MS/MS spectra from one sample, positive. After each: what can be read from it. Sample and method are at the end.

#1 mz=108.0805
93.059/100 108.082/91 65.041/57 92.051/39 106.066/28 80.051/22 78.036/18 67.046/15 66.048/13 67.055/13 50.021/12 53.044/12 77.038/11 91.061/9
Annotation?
Ion formula probably C7H10N+. Possibly formed in the source. Much of the strong signal is not assigned to this ion. Observed at 34.8 min.

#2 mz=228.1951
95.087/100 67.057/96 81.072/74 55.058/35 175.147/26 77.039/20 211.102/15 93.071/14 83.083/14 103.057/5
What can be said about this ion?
Composition C13H26NO2+; not identified further. A better scan would help confirm this. Much of the strong signal is not assigned to this ion. Observed at 34.8 min.

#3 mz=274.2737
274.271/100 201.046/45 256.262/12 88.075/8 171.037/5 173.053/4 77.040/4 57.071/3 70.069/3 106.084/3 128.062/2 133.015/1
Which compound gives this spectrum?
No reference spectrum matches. No confident formula. Small ions: 88.075 C4H10NO+, 57.071 C4H9+. Observed at 34.8 min.

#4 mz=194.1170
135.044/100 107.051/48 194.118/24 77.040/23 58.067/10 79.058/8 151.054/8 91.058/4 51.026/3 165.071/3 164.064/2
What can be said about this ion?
Composition C11H16NO2+; not identified further. A better scan would help confirm this. Confidence 0.98. Observed at 34.8 min.
Ranked candidates: (4-carboxyphenyl)methyl-trimethylazanium, C[N+](C)(C)Cc1ccc(C(=O)O)cc1 as [M]+, p=0.13; 2-phenyl-2-(trimethylazaniumyl)acetate, C[N+](C)(C)C(C(=O)[O-])c1ccccc1 as [M+H]+, p=0.03; C[N+](C)(C)CC(=O)c1ccc(O)cc1 as [M]+ (in silico), p=0.03; something else, p=0.81

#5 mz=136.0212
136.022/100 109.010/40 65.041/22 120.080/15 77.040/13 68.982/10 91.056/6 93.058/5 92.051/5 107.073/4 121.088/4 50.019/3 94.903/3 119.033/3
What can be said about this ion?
Composition C7H6NS+; not identified further. Observed at 34.8 min.

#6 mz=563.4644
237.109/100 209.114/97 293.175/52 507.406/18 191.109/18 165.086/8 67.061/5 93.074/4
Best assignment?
Composition C35H63O5+; not identified further. A better scan would help confirm this. Much of the strong signal is not assigned to this ion. Observed at 34.9 min.

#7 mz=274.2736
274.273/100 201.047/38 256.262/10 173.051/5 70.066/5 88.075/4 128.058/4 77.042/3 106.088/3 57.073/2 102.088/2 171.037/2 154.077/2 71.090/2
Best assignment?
Composition C16H36NO2+; not identified further. Observed at 34.9 min.

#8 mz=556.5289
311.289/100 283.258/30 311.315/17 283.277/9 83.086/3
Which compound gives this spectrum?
Ion formula probably C34H70NO4+. A better scan would help confirm this. Observed at 35.1 min.

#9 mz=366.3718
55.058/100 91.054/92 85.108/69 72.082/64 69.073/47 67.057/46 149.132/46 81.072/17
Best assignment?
Composition C24H48NO+; not identified further. A better scan would help confirm this. Observed at 35.5 min.

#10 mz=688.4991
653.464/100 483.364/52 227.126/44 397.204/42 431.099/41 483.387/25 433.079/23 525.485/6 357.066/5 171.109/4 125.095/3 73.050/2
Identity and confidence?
Composition C37H70NO10+; not identified further. A better scan would help confirm this. Observed at 35.6 min.

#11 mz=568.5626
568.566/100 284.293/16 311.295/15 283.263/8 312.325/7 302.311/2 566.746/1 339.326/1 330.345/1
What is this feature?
Fragments: 312.325 C20H42NO+, 311.295 C20H39O2+, 283.263 C18H35O2+. Composition C36H74NO3+; not identified further. Class: Fatty Acyls. Confidence 0.99. Observed at 35.9 min.

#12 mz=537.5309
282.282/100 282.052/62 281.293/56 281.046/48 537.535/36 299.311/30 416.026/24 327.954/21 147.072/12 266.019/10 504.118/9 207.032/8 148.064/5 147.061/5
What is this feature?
Ion formula probably C34H69N2O2+. A better scan would help confirm this. Observed at 35.9 min.

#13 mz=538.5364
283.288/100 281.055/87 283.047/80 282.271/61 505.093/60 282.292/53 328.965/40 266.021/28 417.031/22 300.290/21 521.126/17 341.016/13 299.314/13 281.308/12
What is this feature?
Ion formula probably C34H69N2O2+. The selected precursor is its M+1 isotope peak. Observed at 36.1 min.

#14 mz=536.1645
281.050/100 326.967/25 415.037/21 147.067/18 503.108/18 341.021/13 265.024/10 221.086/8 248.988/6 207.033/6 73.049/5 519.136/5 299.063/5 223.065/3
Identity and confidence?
Likely siloxane background ion. Confidence 0.95. Observed at 36.1 min.

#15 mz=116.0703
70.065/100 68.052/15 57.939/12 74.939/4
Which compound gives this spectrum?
[M+H]+ of C5H9NO2; probably Proline, O=C(O)C1CCCN1 or a near isomer. Class: Carboxylic acids and derivatives. Confidence 0.80. Observed at 36.1 min.
Ranked candidates for C5H9NO2 [M+H]+: Proline, O=C(O)C1CCCN1, p=0.44; something else, p=0.56

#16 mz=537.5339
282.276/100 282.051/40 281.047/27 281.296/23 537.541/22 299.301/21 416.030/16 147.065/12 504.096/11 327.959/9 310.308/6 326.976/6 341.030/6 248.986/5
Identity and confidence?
Likely formula C34H68N2O2 ([M+H]+, ion C34H69N2O2+). Much of the strong signal is not assigned to this ion. Observed at 36.1 min.

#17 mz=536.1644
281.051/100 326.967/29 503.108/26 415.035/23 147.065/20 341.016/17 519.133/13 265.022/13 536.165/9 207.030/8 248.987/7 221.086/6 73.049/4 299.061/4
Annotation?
Likely siloxane background ion. Confidence 0.95. Observed at 36.2 min.

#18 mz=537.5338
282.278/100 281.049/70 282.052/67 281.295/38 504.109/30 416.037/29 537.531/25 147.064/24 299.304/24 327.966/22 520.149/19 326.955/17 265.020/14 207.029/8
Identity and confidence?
Fragment formulas: 299.304 C18H39N2O+, 282.278 C18H36NO+, 281.295 C18H37N2+. Likely formula C34H68N2O2 ([M+H]+, ion C34H69N2O2+). Observed at 36.2 min.

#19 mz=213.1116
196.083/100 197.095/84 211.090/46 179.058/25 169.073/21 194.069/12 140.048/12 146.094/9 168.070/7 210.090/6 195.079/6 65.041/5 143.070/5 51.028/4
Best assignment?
Likely formula C12H12N4 ([M+H]+, ion C12H13N4+). Observed at 36.2 min.

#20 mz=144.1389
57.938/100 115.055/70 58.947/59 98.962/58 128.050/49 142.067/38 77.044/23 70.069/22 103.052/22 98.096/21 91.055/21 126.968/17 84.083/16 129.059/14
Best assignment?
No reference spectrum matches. No confident formula. Small ions: 98.096 C6H12N+. Observed at 36.7 min.

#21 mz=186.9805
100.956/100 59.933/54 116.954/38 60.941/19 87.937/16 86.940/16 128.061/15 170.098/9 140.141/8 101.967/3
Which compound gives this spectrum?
Likely inorganic or metal-containing ion. Confidence 0.80. Observed at 36.7 min.

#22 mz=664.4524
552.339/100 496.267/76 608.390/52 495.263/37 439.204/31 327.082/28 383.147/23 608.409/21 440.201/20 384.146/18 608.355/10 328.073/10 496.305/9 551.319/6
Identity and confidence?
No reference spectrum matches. Candidate ion formulas, none certain: C34H67NO9P+ (score 0.22, explains 62%). Neutral losses: C4H8 to 608.390. Observed at 36.9 min.

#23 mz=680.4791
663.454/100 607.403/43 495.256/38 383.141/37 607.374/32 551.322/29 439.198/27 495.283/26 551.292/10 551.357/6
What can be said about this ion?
Ion formula probably C42H67NO4P+. A better scan would help confirm this. Observed at 36.9 min.

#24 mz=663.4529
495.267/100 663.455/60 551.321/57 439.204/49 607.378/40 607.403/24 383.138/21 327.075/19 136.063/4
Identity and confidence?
Composition C42H64O4P+; not identified further. A better scan would help confirm this. Observed at 37.0 min.

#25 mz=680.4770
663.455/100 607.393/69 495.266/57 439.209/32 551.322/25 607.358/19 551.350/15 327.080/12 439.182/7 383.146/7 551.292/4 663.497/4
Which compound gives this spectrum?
Peaks explained: 663.455 C42H64O4P+, 607.393 C38H56O4P+, 495.266 C30H40O4P+. [M+NH4]+ of C42H63O4P, probably Tris(2,4-di-tert-butylphenyl)phosphate, CC(C)(C)c1ccc(OP(=O)(Oc2ccc(C(C)(C)C)cc2C(C)(C)C)Oc2ccc(C(C)(C)C)cc2C(C)(C)C)c(C(C)(C)C)c1. Class: Organic phosphoric acids and derivatives. Confidence 0.71. Observed at 37.0 min.
Ranked candidates for C42H63O4P [M+NH4]+: Tris(2,4-di-tert-butylphenyl)phosphate, CC(C)(C)c1ccc(OP(=O)(Oc2ccc(C(C)(C)C)cc2C(C)(C)C)Oc2ccc(C(C)(C)C)cc2C(C)(C)C)c(C(C)(C)C)c1, p=0.71; tris(3,5-ditert-butylphenyl) phosphate, CC(C)(C)c1cc(OP(=O)(Oc2cc(C(C)(C)C)cc(C(C)(C)C)c2)Oc2cc(C(C)(C)C)cc(C(C)(C)C)c2)cc(C(C)(C)C)c1, p=0.04; something else, p=0.25

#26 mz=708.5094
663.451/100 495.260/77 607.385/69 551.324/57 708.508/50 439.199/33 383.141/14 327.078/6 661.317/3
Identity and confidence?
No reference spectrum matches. Candidate ion formulas, none certain: C37H76NO7P2+ (score 0.22, explains 92%). Neutral losses: C2H7N to 663.451. Observed at 37.0 min.

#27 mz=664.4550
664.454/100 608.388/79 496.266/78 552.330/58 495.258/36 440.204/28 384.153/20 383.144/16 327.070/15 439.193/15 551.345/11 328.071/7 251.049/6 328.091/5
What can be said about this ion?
Composition C42H64O4P+; not identified further. The selected precursor is its M+1 isotope peak. Observed at 37.0 min.

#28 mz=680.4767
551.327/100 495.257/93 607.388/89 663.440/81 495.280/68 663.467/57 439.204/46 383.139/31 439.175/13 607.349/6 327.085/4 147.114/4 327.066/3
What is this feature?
Ion formula probably C42H67NO4P+. This ion alone may not settle the call. Observed at 37.1 min.

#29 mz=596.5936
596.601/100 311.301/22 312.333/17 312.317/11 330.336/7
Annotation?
Composition C38H78NO3+; not identified further. Observed at 37.3 min.

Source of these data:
Source given for the study: vinegar
Mass spectrometer: Agilent 5977B,  TripleTOF5600
Material: commercial vinegar
Data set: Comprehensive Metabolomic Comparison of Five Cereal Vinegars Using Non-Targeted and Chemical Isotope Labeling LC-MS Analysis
